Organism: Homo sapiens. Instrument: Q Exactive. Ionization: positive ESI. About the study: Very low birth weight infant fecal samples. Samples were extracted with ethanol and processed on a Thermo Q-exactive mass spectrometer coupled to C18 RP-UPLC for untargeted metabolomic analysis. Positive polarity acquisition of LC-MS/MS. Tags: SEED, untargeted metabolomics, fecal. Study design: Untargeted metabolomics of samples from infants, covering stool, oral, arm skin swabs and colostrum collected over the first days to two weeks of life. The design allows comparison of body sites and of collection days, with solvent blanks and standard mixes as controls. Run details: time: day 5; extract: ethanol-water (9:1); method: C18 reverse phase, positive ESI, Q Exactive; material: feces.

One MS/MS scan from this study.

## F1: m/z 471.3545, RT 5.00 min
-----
57.0704=0.557 C4H9+;
67.0546=0.243 C5H7+;
69.0703=0.546 C5H9+;
71.0859=0.386 C5H11+;
81.0699=0.457 C6H9+;
83.0857=0.347 C6H11+;
85.1012=0.151 C6H13+;
87.0441=0.235 C4H7O2+;
89.0597=0.287;
93.0701=0.152 C7H9+;
95.0854=0.740 C7H11+;
97.0649=0.323 C6H9O+;
97.1013=0.415 C7H13+;
107.0857=0.135 C8H11+;
109.1012=0.513 C8H13+;
121.1013=0.430 C9H13+;
123.1167=0.408 C9H15+;
125.0596=0.296 C7H9O2+;
133.1013=0.150 C10H13+;
135.1166=0.146 C10H15+;
453.3371=1.000;
454.3414=0.157
-----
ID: Tentative composition C24H47N4O5+. This spectrum alone may not be enough to confirm it. Estimated probability 0.74.
Candidates for C24H46N4O5 [M+H]+, with the chance of each: NCCCCCCNC(=O)CCCCC(=O)NCCCCCCNC(=O)CCCCC(=O)O 0.33 | none of these 0.67
